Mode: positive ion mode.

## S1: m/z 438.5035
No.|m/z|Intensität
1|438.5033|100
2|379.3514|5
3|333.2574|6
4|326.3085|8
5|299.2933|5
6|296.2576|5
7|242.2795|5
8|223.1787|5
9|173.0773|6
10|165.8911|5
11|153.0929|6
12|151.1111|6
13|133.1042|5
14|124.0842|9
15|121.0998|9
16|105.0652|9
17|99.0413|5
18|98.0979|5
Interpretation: Best ion formula, uncertain: C30H64N+. Elutes at 9.5 min.

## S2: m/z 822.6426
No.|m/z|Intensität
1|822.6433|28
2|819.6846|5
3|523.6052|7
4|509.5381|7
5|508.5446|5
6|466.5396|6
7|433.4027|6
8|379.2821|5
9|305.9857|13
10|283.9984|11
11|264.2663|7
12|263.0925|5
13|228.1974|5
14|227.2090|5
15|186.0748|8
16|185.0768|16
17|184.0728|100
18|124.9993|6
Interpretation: A weak lead: PC O-40:5, C48H88NO7P, [M+H]+. This scan alone may not settle the call. Estimated probability 0.61. Elutes at 9.6 min.
Annotated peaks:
m/z 124.9993 C2H6O4P+
m/z 379.2821 C23H39O4+
m/z 433.4027 C29H53O2+
m/z 508.5446 C34H70NO+
m/z 822.6433 C48H89NO7P+ precursor

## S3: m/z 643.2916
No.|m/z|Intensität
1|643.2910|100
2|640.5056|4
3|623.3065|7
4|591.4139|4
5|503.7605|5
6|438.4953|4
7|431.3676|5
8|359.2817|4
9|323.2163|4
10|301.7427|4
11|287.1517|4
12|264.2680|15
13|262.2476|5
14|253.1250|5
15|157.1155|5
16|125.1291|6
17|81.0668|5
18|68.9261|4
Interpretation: Composition C33H50NaO7P2+; not identified further. This ion alone may not settle the call. Elutes at 9.7 min.

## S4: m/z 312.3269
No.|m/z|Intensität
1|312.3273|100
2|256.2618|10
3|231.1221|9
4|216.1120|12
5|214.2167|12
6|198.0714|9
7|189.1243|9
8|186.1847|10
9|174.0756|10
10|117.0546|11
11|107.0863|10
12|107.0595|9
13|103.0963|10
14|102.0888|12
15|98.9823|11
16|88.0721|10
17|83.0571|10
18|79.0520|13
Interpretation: Best ion formula, uncertain: C20H42NO+. This scan alone may not settle the call. Elutes at 10.0 min.

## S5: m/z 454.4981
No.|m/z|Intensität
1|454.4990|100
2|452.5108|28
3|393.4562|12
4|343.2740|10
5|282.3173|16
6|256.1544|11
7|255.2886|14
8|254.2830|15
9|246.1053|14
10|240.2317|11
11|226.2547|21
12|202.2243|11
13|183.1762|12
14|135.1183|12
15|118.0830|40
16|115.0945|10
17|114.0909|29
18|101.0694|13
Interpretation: Best ion formula, uncertain: C30H64NO+. This scan alone may not settle the call. Elutes at 10.0 min.

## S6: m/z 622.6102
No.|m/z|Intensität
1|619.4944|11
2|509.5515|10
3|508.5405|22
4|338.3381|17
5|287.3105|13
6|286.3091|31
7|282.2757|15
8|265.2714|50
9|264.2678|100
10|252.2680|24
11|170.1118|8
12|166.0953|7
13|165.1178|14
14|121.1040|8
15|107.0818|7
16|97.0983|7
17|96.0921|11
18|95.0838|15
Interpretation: Probably Cer 40:1;O2, C40H79NO3, as [M+H]+. Elutes at 10.1 min.

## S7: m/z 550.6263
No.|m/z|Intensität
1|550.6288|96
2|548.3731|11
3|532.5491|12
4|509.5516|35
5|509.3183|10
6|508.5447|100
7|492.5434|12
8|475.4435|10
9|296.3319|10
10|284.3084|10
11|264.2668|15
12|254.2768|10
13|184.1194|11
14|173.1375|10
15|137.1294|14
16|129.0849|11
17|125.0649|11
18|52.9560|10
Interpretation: Best ion formula, uncertain: C38H80N+. This scan alone may not settle the call. Some main peaks are unassigned, so the spectrum may be mixed. Elutes at 10.1 min.

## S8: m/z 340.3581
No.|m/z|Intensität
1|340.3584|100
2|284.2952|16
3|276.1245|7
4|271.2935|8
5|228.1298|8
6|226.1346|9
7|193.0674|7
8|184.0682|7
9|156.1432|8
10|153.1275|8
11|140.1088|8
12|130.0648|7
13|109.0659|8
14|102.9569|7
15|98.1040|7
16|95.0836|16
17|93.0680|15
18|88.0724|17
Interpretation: Best ion formula, uncertain: C22H46NO+. This scan alone may not settle the call. Elutes at 10.3 min.

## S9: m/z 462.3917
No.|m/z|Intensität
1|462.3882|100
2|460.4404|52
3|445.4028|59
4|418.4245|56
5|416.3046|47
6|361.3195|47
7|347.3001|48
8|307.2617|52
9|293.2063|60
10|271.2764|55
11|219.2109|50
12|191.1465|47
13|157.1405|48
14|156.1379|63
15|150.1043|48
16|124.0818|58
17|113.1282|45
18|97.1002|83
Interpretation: Best ion formula, uncertain: C27H53NNaO3+. This ion alone may not settle the call. Some main peaks are unassigned, so the spectrum may be mixed. Elutes at 10.7 min.

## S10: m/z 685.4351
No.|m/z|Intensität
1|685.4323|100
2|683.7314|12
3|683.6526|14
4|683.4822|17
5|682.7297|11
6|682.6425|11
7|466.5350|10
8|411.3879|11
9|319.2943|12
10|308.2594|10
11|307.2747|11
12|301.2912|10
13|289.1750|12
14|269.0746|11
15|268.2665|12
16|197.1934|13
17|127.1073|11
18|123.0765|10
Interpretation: Composition C42H63NaO4P+; not identified further. This ion alone may not settle the call. Elutes at 10.7 min.

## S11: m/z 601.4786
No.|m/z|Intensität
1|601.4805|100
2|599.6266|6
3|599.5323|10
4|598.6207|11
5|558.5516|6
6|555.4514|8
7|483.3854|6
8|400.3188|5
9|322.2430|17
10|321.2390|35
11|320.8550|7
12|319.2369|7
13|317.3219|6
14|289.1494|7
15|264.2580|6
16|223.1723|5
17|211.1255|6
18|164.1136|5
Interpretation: Best ion formula, uncertain: C36H66NaO5+. This ion alone may not settle the call. Elutes at 10.8 min.

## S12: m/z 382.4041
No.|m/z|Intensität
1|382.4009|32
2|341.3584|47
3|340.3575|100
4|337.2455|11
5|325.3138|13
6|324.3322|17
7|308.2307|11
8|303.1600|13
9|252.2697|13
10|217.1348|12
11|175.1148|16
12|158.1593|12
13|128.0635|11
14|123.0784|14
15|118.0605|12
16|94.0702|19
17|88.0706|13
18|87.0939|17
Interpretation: Best ion formula, uncertain: C25H52NO+. Some main peaks are unassigned, so the spectrum may be mixed. Elutes at 10.9 min.

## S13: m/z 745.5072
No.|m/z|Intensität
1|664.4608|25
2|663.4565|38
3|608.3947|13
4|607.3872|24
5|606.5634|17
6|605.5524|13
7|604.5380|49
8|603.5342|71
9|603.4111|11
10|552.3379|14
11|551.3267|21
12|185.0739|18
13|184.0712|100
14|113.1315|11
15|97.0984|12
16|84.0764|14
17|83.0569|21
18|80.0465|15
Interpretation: By mass alone: 113.1315 C8H17+. No formula scored well. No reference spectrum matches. Elutes at 11.1 min.

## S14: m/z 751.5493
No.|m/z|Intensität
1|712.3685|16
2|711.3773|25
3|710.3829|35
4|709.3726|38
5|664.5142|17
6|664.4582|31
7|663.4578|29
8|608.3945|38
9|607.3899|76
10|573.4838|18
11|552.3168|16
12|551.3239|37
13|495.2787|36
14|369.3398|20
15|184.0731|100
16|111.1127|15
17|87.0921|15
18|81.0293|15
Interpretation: By mass alone: 87.0921 C4H11N2+. No formula scored well. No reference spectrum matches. Elutes at 11.1 min.

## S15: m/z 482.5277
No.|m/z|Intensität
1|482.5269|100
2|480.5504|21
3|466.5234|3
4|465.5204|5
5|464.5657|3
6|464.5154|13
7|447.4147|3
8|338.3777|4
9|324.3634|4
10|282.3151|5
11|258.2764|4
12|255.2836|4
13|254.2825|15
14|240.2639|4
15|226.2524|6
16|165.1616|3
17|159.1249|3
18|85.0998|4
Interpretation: Best ion formula, uncertain: C32H68NO+. This scan alone may not settle the call. Elutes at 11.2 min.

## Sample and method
Study organism: Pseudomonas aeruginosa group
Mass spectrometer: maXis
This injection: material: sputum culture in artificial CF medium; setting: pH 6.5; health: cystic fibrosis
Data set: WinCF pH Experiments
Keywords: cystic fibrosis
